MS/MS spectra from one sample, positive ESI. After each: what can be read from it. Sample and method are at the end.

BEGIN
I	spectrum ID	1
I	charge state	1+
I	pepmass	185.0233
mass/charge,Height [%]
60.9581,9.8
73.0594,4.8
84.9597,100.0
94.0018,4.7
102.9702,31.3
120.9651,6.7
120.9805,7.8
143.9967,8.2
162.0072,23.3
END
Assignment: Probably not a sample metabolite as such: calcium adduct ion, CaC5H9N2O3+. Confidence 0.93. Observed at 4.4 min.

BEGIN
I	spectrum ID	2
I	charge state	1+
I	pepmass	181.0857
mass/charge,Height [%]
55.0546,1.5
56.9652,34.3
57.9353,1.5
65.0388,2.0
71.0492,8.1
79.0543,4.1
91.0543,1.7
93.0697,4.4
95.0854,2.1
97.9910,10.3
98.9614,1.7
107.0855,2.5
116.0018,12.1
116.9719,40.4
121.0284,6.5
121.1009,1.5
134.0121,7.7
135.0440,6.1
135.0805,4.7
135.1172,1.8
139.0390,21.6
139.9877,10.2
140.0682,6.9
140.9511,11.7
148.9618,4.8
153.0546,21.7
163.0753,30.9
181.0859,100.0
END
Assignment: Ion C10H13O3+, likely [M+H]+ of C10H12O3; structure open. Observed at 4.4 min.

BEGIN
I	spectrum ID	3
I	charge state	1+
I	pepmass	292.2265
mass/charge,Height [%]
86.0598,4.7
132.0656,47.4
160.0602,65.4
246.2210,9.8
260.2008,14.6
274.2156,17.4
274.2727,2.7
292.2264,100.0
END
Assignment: Composition C18H30NO2+; not identified further. A better scan would help confirm this. Observed at 4.5 min.

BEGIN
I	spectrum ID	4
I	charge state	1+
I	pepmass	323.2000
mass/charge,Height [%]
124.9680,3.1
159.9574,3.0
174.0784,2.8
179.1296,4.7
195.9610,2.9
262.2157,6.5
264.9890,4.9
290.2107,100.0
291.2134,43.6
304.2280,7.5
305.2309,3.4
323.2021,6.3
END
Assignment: Composition C22H27O2+; not identified further. A better scan would help confirm this. Observed at 4.5 min.

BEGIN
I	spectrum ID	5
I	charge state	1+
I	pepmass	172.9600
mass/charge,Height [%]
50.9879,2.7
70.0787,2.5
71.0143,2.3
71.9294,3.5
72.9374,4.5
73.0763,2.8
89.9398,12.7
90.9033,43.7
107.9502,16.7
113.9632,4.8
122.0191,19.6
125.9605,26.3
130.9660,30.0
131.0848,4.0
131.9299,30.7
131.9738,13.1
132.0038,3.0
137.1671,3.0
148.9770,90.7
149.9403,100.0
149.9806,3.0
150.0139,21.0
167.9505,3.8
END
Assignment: Likely inorganic or metal-containing ion. Confidence 0.80. Observed at 4.5 min.

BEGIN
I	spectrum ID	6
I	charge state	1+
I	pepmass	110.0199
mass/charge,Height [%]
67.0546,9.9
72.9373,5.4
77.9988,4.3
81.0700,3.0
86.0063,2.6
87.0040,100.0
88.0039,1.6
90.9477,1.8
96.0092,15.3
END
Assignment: Probably not a sample metabolite as such: magnesium adduct ion, MgC2H4N3O+. A better scan would help confirm this. Confidence 0.90. Observed at 4.5 min.

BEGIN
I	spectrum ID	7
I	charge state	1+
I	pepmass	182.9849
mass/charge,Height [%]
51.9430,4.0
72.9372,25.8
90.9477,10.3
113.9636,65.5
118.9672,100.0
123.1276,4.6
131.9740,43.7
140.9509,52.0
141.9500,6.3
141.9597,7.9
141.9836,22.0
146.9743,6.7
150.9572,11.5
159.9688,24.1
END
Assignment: Likely inorganic or metal-containing ion. Confidence 0.80. Observed at 4.5 min.

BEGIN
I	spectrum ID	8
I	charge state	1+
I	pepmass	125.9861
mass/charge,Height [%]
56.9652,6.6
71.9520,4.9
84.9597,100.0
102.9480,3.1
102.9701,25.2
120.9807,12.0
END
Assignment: Probably not a sample metabolite as such: calcium adduct ion, CaC3H4NO2+. Confidence 0.65. Observed at 4.6 min.

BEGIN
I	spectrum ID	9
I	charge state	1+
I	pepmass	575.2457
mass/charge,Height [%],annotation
57.0612,7.2,
79.9984,6.1,
381.2027,10.7,C22H30NaO4+ (loss of C6H10O7)
399.2150,100.0,C22H32NaO5+ (loss of C6H8O6)
END
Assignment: Best ion formula, uncertain: C28H40NaO11+. Confidence 0.90. Observed at 4.6 min.

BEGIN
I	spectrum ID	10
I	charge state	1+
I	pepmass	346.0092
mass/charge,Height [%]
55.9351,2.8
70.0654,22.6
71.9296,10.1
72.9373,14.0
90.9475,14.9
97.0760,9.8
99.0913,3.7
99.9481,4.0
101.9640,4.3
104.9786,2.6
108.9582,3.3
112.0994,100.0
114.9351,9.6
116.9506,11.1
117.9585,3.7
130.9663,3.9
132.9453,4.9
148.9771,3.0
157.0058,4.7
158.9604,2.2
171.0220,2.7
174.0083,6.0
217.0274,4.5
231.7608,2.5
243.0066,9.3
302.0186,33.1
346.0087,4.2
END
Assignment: Probably not a sample metabolite as such: iron adduct ion, FeC10H14N2O8+. Confidence 0.67. Observed at 4.6 min.

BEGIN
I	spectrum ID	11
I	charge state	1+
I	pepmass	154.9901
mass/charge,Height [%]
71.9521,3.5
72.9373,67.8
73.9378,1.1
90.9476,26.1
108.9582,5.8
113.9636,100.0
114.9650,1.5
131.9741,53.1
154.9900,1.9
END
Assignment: Likely inorganic or metal-containing ion. Confidence 0.80. Observed at 4.6 min.

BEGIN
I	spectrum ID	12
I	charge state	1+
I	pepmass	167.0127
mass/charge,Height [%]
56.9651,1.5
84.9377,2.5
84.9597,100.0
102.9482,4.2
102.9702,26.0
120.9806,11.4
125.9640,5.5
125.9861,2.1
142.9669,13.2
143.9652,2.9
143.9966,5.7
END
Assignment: Likely inorganic or metal-containing ion. Confidence 0.80. Observed at 4.6 min.

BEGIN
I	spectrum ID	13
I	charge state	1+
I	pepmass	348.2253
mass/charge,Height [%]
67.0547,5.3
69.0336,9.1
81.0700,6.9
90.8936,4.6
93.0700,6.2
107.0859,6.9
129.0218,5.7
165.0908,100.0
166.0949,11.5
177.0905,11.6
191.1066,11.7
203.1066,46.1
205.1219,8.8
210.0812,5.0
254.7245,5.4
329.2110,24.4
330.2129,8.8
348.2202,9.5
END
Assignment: Best ion formula, uncertain: C21H31O4+. The selected precursor is its M+1 isotope peak. Confidence 0.66. Observed at 4.7 min.

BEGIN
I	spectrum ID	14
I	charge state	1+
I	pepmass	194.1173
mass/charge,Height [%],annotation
58.0655,19.1,C3H8N+ (loss of C8H8O2)
70.9420,4.3,
71.9521,17.0,
107.0493,4.1,C7H7O+ (loss of C4H9NO)
111.9681,17.0,
112.9666,1.1,
112.9783,4.6,
129.9786,9.3,
130.9781,1.0,
130.9888,8.0,
135.0439,69.1,C8H7O2+ (loss of C3H9N)
136.0472,3.0,
148.9766,2.1,
175.1477,0.7,
194.1173,100.0,C11H16NO2+ (precursor)
END
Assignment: Ion C11H16NO2+, likely [M]+ of C11H16NO2; structure open. Confidence 0.81. Observed at 4.7 min.
Possible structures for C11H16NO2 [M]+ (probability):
(4-carboxyphenyl)methyl-trimethylazanium, C[N+](C)(C)Cc1ccc(C(=O)O)cc1 (0.48)
(3-carboxyphenyl)methyl-trimethylazanium, C[N+](C)(C)Cc1cccc(C(=O)O)c1 (0.03)
other (0.49)

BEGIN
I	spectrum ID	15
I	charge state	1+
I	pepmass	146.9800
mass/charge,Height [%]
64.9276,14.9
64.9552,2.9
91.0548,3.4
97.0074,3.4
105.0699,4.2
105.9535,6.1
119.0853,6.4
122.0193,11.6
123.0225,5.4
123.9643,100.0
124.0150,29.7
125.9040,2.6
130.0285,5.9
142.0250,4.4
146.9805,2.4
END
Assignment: Likely inorganic or metal-containing ion. A better scan would help confirm this. Confidence 0.78. Observed at 4.7 min.

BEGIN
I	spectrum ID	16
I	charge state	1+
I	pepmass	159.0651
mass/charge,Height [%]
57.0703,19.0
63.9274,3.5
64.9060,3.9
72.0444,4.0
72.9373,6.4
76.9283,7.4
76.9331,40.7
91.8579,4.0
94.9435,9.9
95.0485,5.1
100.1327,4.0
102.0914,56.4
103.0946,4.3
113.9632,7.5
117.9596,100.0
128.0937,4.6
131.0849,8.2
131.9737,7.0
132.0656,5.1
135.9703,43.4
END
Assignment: Likely inorganic or metal-containing ion. Confidence 0.80. Observed at 4.7 min.

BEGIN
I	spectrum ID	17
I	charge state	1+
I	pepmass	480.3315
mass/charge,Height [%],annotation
69.9108,4.0,
201.2266,4.2,
264.0031,4.3,
316.2625,82.8,C21H34NO+ (loss of C6H12O5)
334.2739,5.1,C21H36NO2+ (loss of C6H10O4)
480.3306,100.0,C27H46NO6+ (precursor)
END
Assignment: Best ion formula, uncertain: C27H46NO6+. Confidence 0.90. Observed at 4.8 min.

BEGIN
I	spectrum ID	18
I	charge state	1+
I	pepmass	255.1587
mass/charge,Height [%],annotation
57.0703,5.4,C4H9+ (loss of C10H14O4)
81.0698,2.6,
84.9596,2.7,
85.9943,2.2,
95.0850,3.3,
109.1011,20.9,C8H13+ (loss of C6H10O4)
135.0805,4.9,C9H11O+ (loss of C5H12O3)
137.0957,2.9,
139.0749,15.8,C8H11O2+ (loss of C6H12O2)
145.0985,2.5,
149.1323,15.9,C11H17+ (loss of C3H6O4)
151.1114,2.9,
151.1480,13.1,C11H19+ (loss of C3H4O4)
167.1434,10.3,C11H19O+ (loss of C3H4O3)
191.1426,5.2,C13H19O+ (loss of CH2O2 + H2O)
195.1378,100.0,C12H19O2+ (loss of C2H4O2)
196.1411,4.7,
232.9280,4.7,
255.1598,4.0,C14H23O4+ (precursor)
END
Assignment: Ion C14H23O4+, likely [M+H]+ of C14H22O4; structure open. Confidence 0.89. Observed at 4.8 min.

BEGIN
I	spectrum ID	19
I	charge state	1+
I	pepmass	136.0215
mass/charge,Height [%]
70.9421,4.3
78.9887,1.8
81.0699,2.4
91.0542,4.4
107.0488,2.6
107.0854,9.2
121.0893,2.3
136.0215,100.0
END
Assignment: Best ion formula, uncertain: C7H6NS+. A better scan would help confirm this. Observed at 4.8 min.

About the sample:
Organism: Homo sapiens
MS platform: Q Exactive
Clinical group: sleep deprivation
Sampling clock time: 17:20
Material: blood plasma
Method: C18 positive mode Q Exactive
Time: Visit2
Extract: methanol-water (4:1)
Data set: ONR Primary - Human-Plasma
Tags: GNPS, metabolomics, sleep, humans
